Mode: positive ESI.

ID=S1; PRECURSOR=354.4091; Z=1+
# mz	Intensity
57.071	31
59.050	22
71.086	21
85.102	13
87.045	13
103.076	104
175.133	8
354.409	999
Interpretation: By mass alone: 103.076 C5H11O2+, 87.045 C4H7O2+, 85.102 C6H13+, 71.086 C5H11+. No formula scored well. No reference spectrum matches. tR 530 s.

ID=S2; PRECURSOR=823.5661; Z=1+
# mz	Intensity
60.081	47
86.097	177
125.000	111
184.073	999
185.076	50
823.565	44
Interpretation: Likely the lipid PC 38:6;O (C46H80NO9P, [M+H]+). The selected precursor is its M+1 isotope peak. tR 511 s.

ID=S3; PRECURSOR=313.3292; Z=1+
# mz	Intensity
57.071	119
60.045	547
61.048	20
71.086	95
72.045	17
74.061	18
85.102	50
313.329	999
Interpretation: By mass alone: 85.102 C6H13+, 71.086 C5H11+. No formula scored well. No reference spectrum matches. tR 539 s.

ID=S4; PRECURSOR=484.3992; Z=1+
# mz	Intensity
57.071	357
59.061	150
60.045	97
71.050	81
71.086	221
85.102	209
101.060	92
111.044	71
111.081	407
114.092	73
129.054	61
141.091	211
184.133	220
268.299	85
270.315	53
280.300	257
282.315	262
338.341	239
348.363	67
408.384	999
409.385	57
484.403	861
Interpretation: By mass alone: 114.092 C6H12NO+, 111.081 C7H11O+, 111.044 C6H7O2+, 101.060 C5H9O2+, 85.102 C6H13+, 71.086 C5H11+, 71.050 C4H7O+, 60.045 C2H6NO+, 59.061 C2H7N2+. No formula scored well. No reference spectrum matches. tR 655 s.

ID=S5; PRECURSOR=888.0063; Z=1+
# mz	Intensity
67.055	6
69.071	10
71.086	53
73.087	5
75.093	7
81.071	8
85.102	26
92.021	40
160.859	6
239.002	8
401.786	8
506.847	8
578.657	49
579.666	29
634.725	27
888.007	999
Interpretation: By mass alone: 85.102 C6H13+, 81.071 C6H9+, 71.086 C5H11+. No formula scored well. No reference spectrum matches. tR 1219 s.

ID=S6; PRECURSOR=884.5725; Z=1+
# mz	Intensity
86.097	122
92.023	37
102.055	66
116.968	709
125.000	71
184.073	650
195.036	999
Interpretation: By mass alone: 102.055 C4H8NO2+, 86.097 C5H12N+. No formula scored well. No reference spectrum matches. tR 936 s.

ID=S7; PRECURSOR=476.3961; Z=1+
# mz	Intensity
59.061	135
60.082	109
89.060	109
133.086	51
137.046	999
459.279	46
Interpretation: By mass alone: 133.086 C6H13O3+, 89.060 C4H9O2+. No formula scored well. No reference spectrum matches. tR 484 s.

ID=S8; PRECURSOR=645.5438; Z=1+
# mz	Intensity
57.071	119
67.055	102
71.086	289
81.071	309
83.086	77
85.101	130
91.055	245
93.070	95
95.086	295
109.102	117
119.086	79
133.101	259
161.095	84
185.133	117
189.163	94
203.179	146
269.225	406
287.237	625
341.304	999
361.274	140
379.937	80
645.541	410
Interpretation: The ion is C41H73O5+. Class: Glycerolipids. tR 814 s.
Assigned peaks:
  57.071 = C4H9+
  67.055 = C5H7+
  71.086 = C5H11+
  81.071 = C6H9+
  83.086 = C6H11+
  85.101 = C6H13+
  91.055 = C7H7+
  93.070 = C7H9+
  95.086 = C7H11+
  109.102 = C8H13+
  119.086 = C9H11+
  133.101 = C10H13+
  185.133 = C14H17+
  203.179 = C15H23+
  287.237 = C20H31O+
  361.274 = C23H37O3+
  645.541 = precursor

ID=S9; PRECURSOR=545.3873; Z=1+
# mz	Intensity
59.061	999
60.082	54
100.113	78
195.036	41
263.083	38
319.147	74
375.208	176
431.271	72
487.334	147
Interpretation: By mass alone: 100.113 C6H14N+, 60.082 C3H10N+. No formula scored well. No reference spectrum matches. tR 495 s.

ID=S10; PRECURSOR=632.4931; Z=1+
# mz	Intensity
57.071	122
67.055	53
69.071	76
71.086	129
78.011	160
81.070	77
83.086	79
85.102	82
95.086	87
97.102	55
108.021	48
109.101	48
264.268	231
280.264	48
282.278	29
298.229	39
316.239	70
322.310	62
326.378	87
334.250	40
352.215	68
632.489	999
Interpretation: By mass alone: 109.101 C8H13+, 97.102 C7H13+, 95.086 C7H11+, 85.102 C6H13+, 83.086 C6H11+, 81.070 C6H9+, 71.086 C5H11+, 69.071 C5H9+, 67.055 C5H7+. No formula scored well. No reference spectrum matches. tR 1035 s.

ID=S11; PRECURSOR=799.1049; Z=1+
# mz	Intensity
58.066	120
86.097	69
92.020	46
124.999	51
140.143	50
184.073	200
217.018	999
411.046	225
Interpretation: By mass alone: 140.143 C9H18N+, 86.097 C5H12N+. No formula scored well. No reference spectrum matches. tR 1284 s.

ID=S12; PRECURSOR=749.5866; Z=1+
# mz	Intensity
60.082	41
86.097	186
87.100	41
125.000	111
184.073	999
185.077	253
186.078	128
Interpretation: Tentative composition C41H83NO8P+. The selected precursor is its M+1 isotope peak. tR 905 s.

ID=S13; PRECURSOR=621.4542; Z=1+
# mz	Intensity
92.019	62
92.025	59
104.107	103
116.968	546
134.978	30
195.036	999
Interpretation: By mass alone: 104.107 C5H14NO+, 92.025 C4H2N3+. No formula scored well. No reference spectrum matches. tR 731 s.

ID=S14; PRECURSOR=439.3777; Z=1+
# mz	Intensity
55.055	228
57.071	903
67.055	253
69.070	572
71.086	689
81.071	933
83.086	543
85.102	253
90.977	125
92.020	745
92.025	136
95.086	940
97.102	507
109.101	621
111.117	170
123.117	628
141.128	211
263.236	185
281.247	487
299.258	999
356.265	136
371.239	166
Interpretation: Likely formula C27H52O5 ([M+H-H2O]+, ion C27H51O4+). Class: Glycerolipids. tR 610 s.
Assigned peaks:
  55.055 = C4H7+
  57.071 = C4H9+
  67.055 = C5H7+
  69.070 = C5H9+
  71.086 = C5H11+
  81.071 = C6H9+
  83.086 = C6H11+
  85.102 = C6H13+
  92.025 = C6H4O+•
  95.086 = C7H11+
  97.102 = C7H13+
  109.101 = C8H13+
  111.117 = C8H15+
  123.117 = C9H15+
  141.128 = C9H17O+
  281.247 = C18H33O2+
  299.258 = C18H35O3+

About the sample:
Species: Homo sapiens
Mass spectrometer: Q-Exactive MS
Study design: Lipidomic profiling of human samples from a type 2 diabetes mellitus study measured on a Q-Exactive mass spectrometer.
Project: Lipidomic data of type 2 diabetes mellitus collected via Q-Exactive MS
Keywords: metabolomics
